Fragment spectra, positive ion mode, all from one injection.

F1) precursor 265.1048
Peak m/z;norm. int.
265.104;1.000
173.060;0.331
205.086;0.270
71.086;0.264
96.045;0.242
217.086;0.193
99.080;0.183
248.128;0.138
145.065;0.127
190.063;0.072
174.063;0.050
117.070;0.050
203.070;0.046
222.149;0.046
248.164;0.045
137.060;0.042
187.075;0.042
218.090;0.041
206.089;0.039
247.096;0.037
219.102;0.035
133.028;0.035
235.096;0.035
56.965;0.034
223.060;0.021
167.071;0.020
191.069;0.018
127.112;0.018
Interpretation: Best ion formula, uncertain: C12H18NaO5+. Confidence 0.59. Retention time: 151 s.
Annotated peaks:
  71.086 C5H11+
  99.080 C6H11O+
  117.070 C9H9+
  127.112 C8H15O+
  133.028 C8H5O2+
  137.060 C8H9O2+
  145.065 C10H9O+
  167.071 C9H11O3+ (loss of C3H7NaO2)
  173.060 C11H9O2+ (loss of CH9NaO3)
  187.075 C12H11O2+ (loss of H7NaO3)
  191.069 C11H11O3+ (loss of CH7NaO2)
  205.086 C12H13O3+ (loss of H5NaO2)
  247.096 C12H16NaO4+ (loss of H2O)
  265.104 C12H18NaO5+ (precursor)

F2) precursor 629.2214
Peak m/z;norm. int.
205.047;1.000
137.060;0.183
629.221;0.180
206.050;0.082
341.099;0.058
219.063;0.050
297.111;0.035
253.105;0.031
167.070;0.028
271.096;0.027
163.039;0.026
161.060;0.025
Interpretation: C30H38NaO13+; most likely C30H38O13 as [M+Na]+. No structure assigned. Confidence 0.74. Retention time: 147 s.
Annotated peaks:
  137.060 C8H9O2+
  205.047 C9H10NaO4+
  219.063 C10H12NaO4+
  341.099 C17H18NaO6+
  629.221 C30H38NaO13+ (precursor)

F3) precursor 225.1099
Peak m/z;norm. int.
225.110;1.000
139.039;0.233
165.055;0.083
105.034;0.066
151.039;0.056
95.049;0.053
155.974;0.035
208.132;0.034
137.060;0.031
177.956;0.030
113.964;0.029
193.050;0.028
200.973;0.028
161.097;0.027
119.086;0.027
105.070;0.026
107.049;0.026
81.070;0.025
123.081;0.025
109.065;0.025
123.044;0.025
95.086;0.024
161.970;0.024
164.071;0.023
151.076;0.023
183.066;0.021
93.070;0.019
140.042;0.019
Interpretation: Best ion formula, uncertain: C10H18NaO4+. This spectrum alone may not be enough to confirm it. Retention time: 153 s.

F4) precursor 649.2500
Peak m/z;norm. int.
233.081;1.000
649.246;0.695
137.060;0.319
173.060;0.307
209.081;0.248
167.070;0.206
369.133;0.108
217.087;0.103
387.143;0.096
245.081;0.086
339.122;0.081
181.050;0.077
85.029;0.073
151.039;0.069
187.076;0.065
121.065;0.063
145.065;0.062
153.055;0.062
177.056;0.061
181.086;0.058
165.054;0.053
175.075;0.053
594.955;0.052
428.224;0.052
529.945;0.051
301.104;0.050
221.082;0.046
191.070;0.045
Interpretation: Best ion formula, uncertain: C32H41O14+. Confidence 0.61. Retention time: 157 s.
Annotated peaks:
  85.029 C4H5O2+
  121.065 C8H9O+
  137.060 C8H9O2+
  145.065 C10H9O+
  151.039 C8H7O3+
  153.055 C8H9O3+
  165.054 C9H9O3+
  167.070 C9H11O3+
  173.060 C11H9O2+
  175.075 C11H11O2+
  177.056 C10H9O3+
  181.050 C9H9O4+
  181.086 C10H13O3+
  187.076 C12H11O2+
  191.070 C11H11O3+
  209.081 C11H13O4+
  217.087 C13H13O3+
  221.082 C12H13O4+
  233.081 C13H13O4+
  245.081 C14H13O4+
  339.122 C20H19O5+
  369.133 C21H21O6+
  387.143 C21H23O7+
  649.246 C32H41O14+ (precursor)

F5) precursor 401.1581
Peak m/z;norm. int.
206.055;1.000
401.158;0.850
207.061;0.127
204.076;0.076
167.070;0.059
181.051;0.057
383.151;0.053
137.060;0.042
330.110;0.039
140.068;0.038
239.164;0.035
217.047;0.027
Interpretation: C20H26NaO7+; most likely C20H26O7 as [M+Na]+. No structure assigned. This scan alone may not settle the call. Confidence 0.83. Retention time: 157 s.
Structure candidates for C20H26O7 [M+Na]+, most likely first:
  4,7,9,9'-Tetrahydroxy-3,3'-dimethoxy-8-O-4'-neolignan, COc1cc(C(O)C(CO)Oc2ccc(CCCO)cc2OC)ccc1O, p=39%
  not listed, p=61%
Annotated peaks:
  137.060 C8H9O2+
  167.070 C9H11O3+
  181.051 C9H9O4+
  206.055 C9H11NaO4+•
  401.158 C20H26NaO7+ (precursor)

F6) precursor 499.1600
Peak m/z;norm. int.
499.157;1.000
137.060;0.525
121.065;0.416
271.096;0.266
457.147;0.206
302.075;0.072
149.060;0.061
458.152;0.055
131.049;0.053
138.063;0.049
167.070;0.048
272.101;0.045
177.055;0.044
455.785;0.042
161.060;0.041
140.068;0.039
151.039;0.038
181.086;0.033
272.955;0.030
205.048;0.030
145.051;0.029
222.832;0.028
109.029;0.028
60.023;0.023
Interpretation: C24H28NaO10+; most likely C24H28O10 as [M+Na]+. No structure assigned. Confidence 0.86. Retention time: 172 s.
Annotated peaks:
  109.029 C6H5O2+
  121.065 C8H9O+
  131.049 C9H7O+
  137.060 C8H9O2+
  149.060 C9H9O2+
  151.039 C8H7O3+
  161.060 C10H9O2+
  167.070 C9H11O3+
  177.055 C10H9O3+
  181.086 C10H13O3+
  205.048 C9H10NaO4+
  302.075 C14H15NaO6+•
  457.147 C22H26NaO9+ (loss of C2H2O)
  499.157 C24H28NaO10+ (precursor)

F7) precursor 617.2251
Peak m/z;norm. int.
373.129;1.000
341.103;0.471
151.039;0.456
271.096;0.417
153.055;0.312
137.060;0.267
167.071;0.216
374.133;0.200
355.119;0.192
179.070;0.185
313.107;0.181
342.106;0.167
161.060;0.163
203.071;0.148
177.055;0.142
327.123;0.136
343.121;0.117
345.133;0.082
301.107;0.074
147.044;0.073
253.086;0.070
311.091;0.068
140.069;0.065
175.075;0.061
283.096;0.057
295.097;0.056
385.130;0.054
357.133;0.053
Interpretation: C31H37O13+; most likely C31H36O13 as [M+H]+. No structure assigned. Confidence 0.86. Retention time: 167 s.
Annotated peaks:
  137.060 C8H9O2+
  147.044 C9H7O2+
  151.039 C8H7O3+
  153.055 C8H9O3+
  161.060 C10H9O2+
  167.071 C9H11O3+
  175.075 C11H11O2+
  177.055 C10H9O3+
  179.070 C10H11O3+
  203.071 C12H11O3+
  253.086 C16H13O3+
  271.096 C16H15O4+
  283.096 C17H15O4+
  295.097 C18H15O4+
  301.107 C17H17O5+
  311.091 C18H15O5+
  313.107 C18H17O5+
  327.123 C19H19O5+
  341.103 C19H17O6+
  345.133 C19H21O6+
  355.119 C20H19O6+
  357.133 C20H21O6+
  373.129 C20H21O7+
  385.130 C21H21O7+

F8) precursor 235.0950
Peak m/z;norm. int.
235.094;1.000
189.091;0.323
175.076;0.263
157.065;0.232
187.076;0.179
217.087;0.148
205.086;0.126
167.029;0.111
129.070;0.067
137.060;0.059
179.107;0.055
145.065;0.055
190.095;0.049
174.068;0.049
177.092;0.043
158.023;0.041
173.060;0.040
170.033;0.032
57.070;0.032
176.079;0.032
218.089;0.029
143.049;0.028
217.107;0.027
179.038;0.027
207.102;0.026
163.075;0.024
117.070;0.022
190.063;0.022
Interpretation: Best ion formula, uncertain: C11H16NaO4+. This ion alone may not settle the call. Retention time: 157 s.

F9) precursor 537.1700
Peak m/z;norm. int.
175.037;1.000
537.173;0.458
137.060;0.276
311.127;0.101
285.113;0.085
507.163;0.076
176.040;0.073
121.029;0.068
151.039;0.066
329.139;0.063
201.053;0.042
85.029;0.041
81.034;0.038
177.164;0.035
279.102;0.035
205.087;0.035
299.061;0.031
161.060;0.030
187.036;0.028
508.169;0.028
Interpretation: C27H30NaO10+; most likely C27H30O10 as [M+Na]+. No structure assigned. Confidence 0.83. Retention time: 154 s.
Structure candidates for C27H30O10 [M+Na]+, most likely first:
  COc1cc(C(CO)C(=O)c2ccc(OC(CO)C(O)c3ccc(O)c(OC)c3)c(OC)c2)ccc1O, p=23%
  not listed, p=77%
Annotated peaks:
  85.029 C4H5O2+
  121.029 C7H5O2+
  137.060 C8H9O2+
  151.039 C8H7O3+
  175.037 C8H8NaO3+
  201.053 C10H10NaO3+
  285.113 C17H17O4+
  329.139 C19H21O5+
  507.163 C26H28NaO9+ (loss of CH2O)
  537.173 C27H30NaO10+ (precursor)

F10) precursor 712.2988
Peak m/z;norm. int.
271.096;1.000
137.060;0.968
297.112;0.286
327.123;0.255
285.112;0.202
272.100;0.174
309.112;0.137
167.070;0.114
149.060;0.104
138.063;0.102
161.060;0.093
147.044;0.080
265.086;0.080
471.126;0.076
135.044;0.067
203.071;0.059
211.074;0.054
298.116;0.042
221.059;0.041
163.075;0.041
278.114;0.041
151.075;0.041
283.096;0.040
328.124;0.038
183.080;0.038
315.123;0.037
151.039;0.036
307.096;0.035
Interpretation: C37H46NO13+; most likely C37H42O13 as [M+NH4]+. No structure assigned. Confidence 0.80. Retention time: 170 s.
Annotated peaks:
  135.044 C8H7O2+
  137.060 C8H9O2+
  147.044 C9H7O2+
  149.060 C9H9O2+
  151.075 C9H11O2+
  161.060 C10H9O2+
  163.075 C10H11O2+
  167.070 C9H11O3+
  203.071 C12H11O3+
  221.059 C15H9O2+
  265.086 C17H13O3+
  271.096 C16H15O4+
  285.112 C17H17O4+
  297.112 C18H17O4+
  309.112 C19H17O4+
  327.123 C19H19O5+
  471.126 C24H23O10+

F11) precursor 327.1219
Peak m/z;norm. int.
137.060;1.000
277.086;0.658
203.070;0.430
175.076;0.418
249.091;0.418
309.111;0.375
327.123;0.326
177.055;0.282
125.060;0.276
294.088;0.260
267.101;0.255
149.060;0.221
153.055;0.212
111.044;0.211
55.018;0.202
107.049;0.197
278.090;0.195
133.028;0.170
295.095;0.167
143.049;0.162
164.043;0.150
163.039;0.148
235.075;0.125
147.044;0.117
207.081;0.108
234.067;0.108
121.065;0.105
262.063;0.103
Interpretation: C19H19O5+; most likely C19H18O5 as [M+H]+. No structure assigned. Confidence 0.76. Retention time: 163 s.
Structure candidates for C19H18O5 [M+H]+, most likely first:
  COc1cc(C2Cc3cc(C=CC=O)cc(OC)c3O2)ccc1O, p=29%
  1,5-Bis(4-hydroxy-3-methoxyphenyl)-1,4-pentadien-3-one, COc1cc(C=CC(=O)C=Cc2ccc(O)c(OC)c2)ccc1O, p=6%
  1,5-bis(2-hydroxy-3-methoxyphenyl)penta-1,4-dien-3-one, COc1cccc(C=CC(=O)C=Cc2cccc(OC)c2O)c1O, p=3%
  not listed, p=62%
Annotated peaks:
  55.018 C3H3O+
  107.049 C7H7O+
  111.044 C6H7O2+
  121.065 C8H9O+
  125.060 C7H9O2+
  133.028 C8H5O2+
  137.060 C8H9O2+
  143.049 C10H7O+
  147.044 C9H7O2+
  149.060 C9H9O2+
  153.055 C8H9O3+
  163.039 C9H7O3+
  175.076 C11H11O2+
  177.055 C10H9O3+
  203.070 C12H11O3+
  207.081 C15H11O+
  234.067 C16H10O2+•
  235.075 C16H11O2+ (loss of C3H8O3)
  249.091 C17H13O2+ (loss of C2H6O3)
  262.063 C17H10O3+•
  267.101 C17H15O3+ (loss of C2H4O2)
  277.086 C18H13O3+ (loss of CH6O2)
  294.088 C18H14O4+•
  295.095 C18H15O4+ (loss of CH4O)
  309.111 C19H17O4+ (loss of H2O)
  327.123 C19H19O5+ (precursor)

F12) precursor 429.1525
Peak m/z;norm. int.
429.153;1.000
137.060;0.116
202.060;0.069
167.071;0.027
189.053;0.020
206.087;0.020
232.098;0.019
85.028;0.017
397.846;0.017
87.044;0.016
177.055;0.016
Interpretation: Best ion formula, uncertain: C21H26NaO8+. Confidence 0.51. Retention time: 149 s.
Annotated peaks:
  85.028 C4H5O2+
  87.044 C4H7O2+
  137.060 C8H9O2+
  167.071 C9H11O3+
  177.055 C10H9O3+
  189.053 C9H10NaO3+
  202.060 C10H11NaO3+•
  429.153 C21H26NaO8+ (precursor)

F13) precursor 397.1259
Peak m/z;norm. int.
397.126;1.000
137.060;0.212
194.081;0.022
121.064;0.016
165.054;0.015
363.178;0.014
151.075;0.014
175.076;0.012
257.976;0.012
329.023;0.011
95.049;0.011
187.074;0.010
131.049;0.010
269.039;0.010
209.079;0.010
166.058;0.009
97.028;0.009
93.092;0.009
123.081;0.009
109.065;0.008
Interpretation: C20H22NaO7+; most likely C20H22O7 as [M+Na]+. No structure assigned. Confidence 0.86. Retention time: 169 s.
Structure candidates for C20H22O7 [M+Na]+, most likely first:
  Nortrachelogenin, COc1cc(CC2COC(=O)C2(O)Cc2ccc(O)c(OC)c2)ccc1O, p=29%
  COc1ccc(CC2COc3c(OC)c(O)c(C)c(OC)c3C2=O)c(O)c1, p=8%
  not listed, p=63%
Annotated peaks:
  95.049 C6H7O+
  97.028 C5H5O2+
  121.064 C8H9O+
  123.081 C8H11O+
  131.049 C9H7O+
  137.060 C8H9O2+
  151.075 C9H11O2+
  165.054 C9H9O3+
  175.076 C11H11O2+
  187.074 C10H12NaO2+
  209.079 C9H14NaO4+
  397.126 C20H22NaO7+ (precursor)

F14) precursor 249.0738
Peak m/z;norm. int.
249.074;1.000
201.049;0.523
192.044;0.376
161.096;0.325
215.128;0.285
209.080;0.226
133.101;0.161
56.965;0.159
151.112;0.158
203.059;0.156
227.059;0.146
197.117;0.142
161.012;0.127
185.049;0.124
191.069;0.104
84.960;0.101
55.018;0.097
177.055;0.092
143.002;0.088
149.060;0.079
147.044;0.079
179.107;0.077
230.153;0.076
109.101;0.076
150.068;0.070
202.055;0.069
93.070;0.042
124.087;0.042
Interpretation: By mass alone: 109.101 C8H13+, 93.070 C7H9+, 55.018 C3H3O+. Formula: undetermined. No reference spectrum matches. Retention time: 163 s.

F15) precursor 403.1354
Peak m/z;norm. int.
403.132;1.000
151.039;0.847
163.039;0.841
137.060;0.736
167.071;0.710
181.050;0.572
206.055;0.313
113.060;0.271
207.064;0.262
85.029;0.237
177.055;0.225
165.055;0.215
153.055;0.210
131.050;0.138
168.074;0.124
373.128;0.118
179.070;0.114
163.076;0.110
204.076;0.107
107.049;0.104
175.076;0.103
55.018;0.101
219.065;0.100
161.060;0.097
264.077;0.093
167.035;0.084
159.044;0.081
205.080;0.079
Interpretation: C19H24NaO8+; most likely C19H24O8 as [M+Na]+. No structure assigned. This scan alone may not settle the call. Confidence 0.78. Retention time: 154 s.
Structure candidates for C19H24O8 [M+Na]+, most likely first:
  COc1cc(C(O)C(CO)Oc2c(OC)cc(CO)cc2OC)ccc1O, p=28%
  not listed, p=72%
Annotated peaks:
  55.018 C3H3O+
  85.029 C4H5O2+
  107.049 C7H7O+
  113.060 C6H9O2+
  131.050 C9H7O+
  137.060 C8H9O2+
  151.039 C8H7O3+
  153.055 C8H9O3+
  159.044 C10H7O2+
  161.060 C10H9O2+
  163.039 C9H7O3+
  163.076 C10H11O2+
  165.055 C9H9O3+
  167.035 C8H7O4+
  167.071 C9H11O3+
  175.076 C11H11O2+
  177.055 C10H9O3+
  179.070 C10H11O3+
  181.050 C9H9O4+
  204.076 C10H13NaO3+•
  206.055 C9H11NaO4+•
  207.064 C11H11O4+
  219.065 C12H11O4+
  373.128 C18H22NaO7+ (loss of CH2O)

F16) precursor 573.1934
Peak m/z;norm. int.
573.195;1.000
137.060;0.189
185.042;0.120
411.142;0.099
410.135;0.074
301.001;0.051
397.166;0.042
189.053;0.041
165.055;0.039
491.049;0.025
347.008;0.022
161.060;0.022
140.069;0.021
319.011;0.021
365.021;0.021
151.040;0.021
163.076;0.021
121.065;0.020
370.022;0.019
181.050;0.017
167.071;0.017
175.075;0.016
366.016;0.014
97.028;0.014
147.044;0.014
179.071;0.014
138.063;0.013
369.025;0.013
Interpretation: Tentatively Eucommin A, COc1cc(C2OCC3C(c4cc(OC)c(OC5OC(CO)C(O)C(O)C5O)c(OC)c4)OCC23)ccc1O or a related isomer (C27H34O12, [M+Na]+). Likely class: Lignan glycosides. Confidence 0.51. Retention time: 162 s.
Structure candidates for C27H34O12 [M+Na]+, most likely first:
  Eucommin A, COc1cc(C2OCC3C(c4cc(OC)c(OC5OC(CO)C(O)C(O)C5O)c(OC)c4)OCC23)ccc1O, p=16%
  Isoeucommin A, COc1cc(C2OCC3C(c4cc(OC)c(O)c(OC)c4)OCC23)ccc1OC1OC(CO)C(O)C(O)C1O, p=10%
  not listed, p=74%
Annotated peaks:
  97.028 C5H5O2+
  121.065 C8H9O+
  137.060 C8H9O2+
  147.044 C9H7O2+
  151.040 C8H7O3+
  161.060 C10H9O2+
  163.076 C10H11O2+
  165.055 C9H9O3+
  167.071 C9H11O3+
  175.075 C11H11O2+
  179.071 C10H11O3+
  181.050 C9H9O4+
  185.042 C6H10NaO5+
  189.053 C9H10NaO3+
  397.166 C23H25O6+
  410.135 C21H23NaO7+•
  411.142 C21H24NaO7+
  573.195 C27H34NaO12+ (precursor)

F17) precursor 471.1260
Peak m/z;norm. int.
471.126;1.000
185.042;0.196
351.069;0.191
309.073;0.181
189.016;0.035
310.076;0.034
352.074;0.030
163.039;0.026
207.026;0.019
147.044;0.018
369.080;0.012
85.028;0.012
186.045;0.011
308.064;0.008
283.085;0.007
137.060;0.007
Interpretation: Tentatively Sakuranin, COc1cc2c(c(OC3OC(CO)C(O)C(O)C3O)c1)C(=O)CC(c1ccc(O)cc1)O2 or a related isomer (C22H24O10, [M+Na]+). Likely class: Flavonoids. Confidence 0.54. Retention time: 168 s.
Structure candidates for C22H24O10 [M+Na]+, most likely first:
  Sakuranin, COc1cc2c(c(OC3OC(CO)C(O)C(O)C3O)c1)C(=O)CC(c1ccc(O)cc1)O2, p=54%
  COc1cc(OC2OC(CO)C(O)C(O)C2O)cc(O)c1C(=O)C=Cc1ccc(O)cc1, p=4%
  Puddumin A, COc1cc(OC2OC(CO)C(O)C(O)C2O)cc2c1C(=O)CC(c1ccc(O)cc1)O2, p=4%
  COc1cc(O)c(C(=O)C=Cc2ccc(O)cc2)c(OC2OC(CO)C(O)C(O)C2O)c1, p=4%
  not listed, p=34%
Annotated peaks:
  85.028 C4H5O2+
  147.044 C9H7O2+
  163.039 C9H7O3+
  185.042 C6H10NaO5+
  189.016 C8H6NaO4+
  207.026 C8H8NaO5+
  309.073 C16H14NaO5+
  351.069 C14H16NaO9+
  471.126 C22H24NaO10+ (precursor)

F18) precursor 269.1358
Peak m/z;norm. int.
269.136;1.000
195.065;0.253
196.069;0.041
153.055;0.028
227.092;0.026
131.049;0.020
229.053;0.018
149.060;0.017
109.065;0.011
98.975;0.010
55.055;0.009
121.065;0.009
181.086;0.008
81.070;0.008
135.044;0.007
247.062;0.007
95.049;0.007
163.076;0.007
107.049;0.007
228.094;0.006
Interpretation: Best ion formula, uncertain: C12H22NaO5+. This scan alone may not settle the call. Retention time: 169 s.

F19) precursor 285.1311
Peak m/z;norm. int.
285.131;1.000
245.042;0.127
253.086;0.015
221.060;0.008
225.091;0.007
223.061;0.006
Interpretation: The ion is C12H22NaO6+. This ion alone may not settle the call. Retention time: 158 s.

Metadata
Mass spectrometer: Q Exactive
Preparation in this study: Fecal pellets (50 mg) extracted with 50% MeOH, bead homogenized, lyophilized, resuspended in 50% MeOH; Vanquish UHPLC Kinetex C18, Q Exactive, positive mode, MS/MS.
Study design: Fecal metabolomics of male Sprague Dawley rats fed a control diet or a prebiotic diet (galactooligosaccharides and polydextrose) over several weeks. Samples were collected at two research sites, alongside environmental and blank controls.
This injection: material: bedding; run type: medium control
Project: ONR RatStudy
MassIVE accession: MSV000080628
